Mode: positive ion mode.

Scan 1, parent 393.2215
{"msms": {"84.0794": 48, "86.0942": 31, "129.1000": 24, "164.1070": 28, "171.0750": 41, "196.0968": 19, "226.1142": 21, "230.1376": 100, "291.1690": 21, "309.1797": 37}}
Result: Tentative composition C17H33N2O8+. This scan alone may not settle the call. Observed at 1.8 min.

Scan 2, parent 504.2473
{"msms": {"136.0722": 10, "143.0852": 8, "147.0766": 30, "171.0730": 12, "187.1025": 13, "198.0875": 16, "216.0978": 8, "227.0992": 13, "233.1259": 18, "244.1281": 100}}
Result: Ion C24H34N5O7+, likely [M+H]+ of C24H33N5O7; structure open. This scan alone may not settle the call. Observed at 1.8 min.
Ranked candidates for C24H33N5O7 [M+H]+: NC(=O)CCC(NC(=O)C1CCCN1C(=O)C(Cc1ccc(O)cc1)NC(=O)C1CCCN1)C(=O)O (in silico): 0.17 | none of these: 0.83
Annotated peaks: m/z 136.0722 C3H10N3O3+ | m/z 143.0852 C11H11+ | m/z 147.0766 C5H11N2O3+ | m/z 198.0875 C8H12N3O3+ | m/z 216.0978 C8H14N3O4+ | m/z 227.0992 C5H15N4O6+ | m/z 244.1281 C10H18N3O4+

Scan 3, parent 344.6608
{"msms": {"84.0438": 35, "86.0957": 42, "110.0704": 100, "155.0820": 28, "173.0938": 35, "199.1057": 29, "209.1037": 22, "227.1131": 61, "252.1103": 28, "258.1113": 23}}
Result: Small ions: 110.0704 C5H8N3+, 86.0957 C5H12N+, 84.0438 C4H6NO+. Formula: undetermined. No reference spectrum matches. Observed at 1.8 min.

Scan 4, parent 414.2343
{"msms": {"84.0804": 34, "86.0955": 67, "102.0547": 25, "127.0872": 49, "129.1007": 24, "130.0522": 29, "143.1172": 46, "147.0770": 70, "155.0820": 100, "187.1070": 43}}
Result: Tentative composition C18H32N5O6+. This scan alone may not settle the call. Observed at 1.8 min.
Ranked candidates for C18H31N5O6 [M+H]+: CC(C)CC(NC(=O)CNC(=O)C1CCCN1)C(=O)NC(CCC(N)=O)C(=O)O: 0.23 | none of these: 0.77
Annotated peaks: m/z 84.0804 C5H10N+ | m/z 86.0955 C5H12N+ | m/z 102.0547 C4H8NO2+ | m/z 127.0872 C6H11N2O+ | m/z 130.0522 C8H6N2+• | m/z 143.1172 C7H15N2O+ | m/z 147.0770 C5H11N2O3+ | m/z 155.0820 C7H11N2O2+ | m/z 187.1070 C8H15N2O3+

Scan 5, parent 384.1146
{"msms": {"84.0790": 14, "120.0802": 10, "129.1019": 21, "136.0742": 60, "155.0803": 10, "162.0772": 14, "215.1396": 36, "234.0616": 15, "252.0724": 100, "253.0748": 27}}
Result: [M+H]+ of C14H17N5O8; best candidate, uncertain: S-N6-succinyladenosine, O=C(O)CC(Nc1ncnc2c1ncn2C1OC(CO)C(O)C1O)C(=O)O. Observed at 1.7 min.
Ranked candidates for C14H17N5O8 [M+H]+: S-N6-succinyladenosine, O=C(O)CC(Nc1ncnc2c1ncn2C1OC(CO)C(O)C1O)C(=O)O: 0.66 | none of these: 0.34
Annotated peaks: m/z 120.0802 C8H10N+ | m/z 129.1019 C6H13N2O+ | m/z 136.0742 C6H8N4+• | m/z 162.0772 C7H8N5+ | m/z 252.0724 C9H10N5O4+

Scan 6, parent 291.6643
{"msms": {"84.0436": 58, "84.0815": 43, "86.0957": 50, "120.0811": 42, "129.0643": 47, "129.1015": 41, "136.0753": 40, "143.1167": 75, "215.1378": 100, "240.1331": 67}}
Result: Small ions: 86.0957 C5H12N+, 84.0815 C5H10N+, 84.0436 C4H6NO+. Formula: undetermined. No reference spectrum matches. Observed at 1.8 min.

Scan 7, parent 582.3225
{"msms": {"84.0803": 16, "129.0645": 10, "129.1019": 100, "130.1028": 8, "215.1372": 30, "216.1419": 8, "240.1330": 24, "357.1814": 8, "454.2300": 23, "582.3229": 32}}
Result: Ion C26H44N7O8+, likely [M+H]+ of C26H43N7O8; structure open. Observed at 1.8 min.
Ranked candidates for C26H43N7O8 [M+H]+: CC(C)C(NC(=O)C1CCCN1C(=O)C(CCCCN)NC(=O)C(CCC(N)=O)NC(=O)C1CCC(=O)N1)C(=O)O (in silico): 0.14 | none of these: 0.86
Annotated peaks: m/z 84.0803 C5H10N+ | m/z 129.1019 C6H13N2O+ | m/z 357.1814 C20H25N2O4+ | m/z 454.2300 C20H32N5O7+ | m/z 582.3229 precursor

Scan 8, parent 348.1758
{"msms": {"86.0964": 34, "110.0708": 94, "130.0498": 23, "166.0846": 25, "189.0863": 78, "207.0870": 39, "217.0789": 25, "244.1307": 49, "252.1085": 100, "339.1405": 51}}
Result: Tentative composition C14H26N3O7+. This scan alone may not settle the call. Observed at 1.8 min.
Annotated peaks: m/z 86.0964 C5H12N+ | m/z 110.0708 C5H8N3+ | m/z 130.0498 C5H8NO3+ | m/z 189.0863 C7H13N2O4+ | m/z 207.0870 C8H15O6+ | m/z 252.1085 C9H18NO7+ loss of C5H8N2

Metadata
Sample origin: Cutibacterium acnes
Mass spectrometer: maXis
This injection: medium: reinforced clostridial medium with bile salts; time: 72 h anaerobic incubation; method: polar C18 reverse phase, positive ESI, maXis Q-ToF; material: bacterial culture; strain: Propionibacterium acnes HL045PA1; extract: methanol
Title: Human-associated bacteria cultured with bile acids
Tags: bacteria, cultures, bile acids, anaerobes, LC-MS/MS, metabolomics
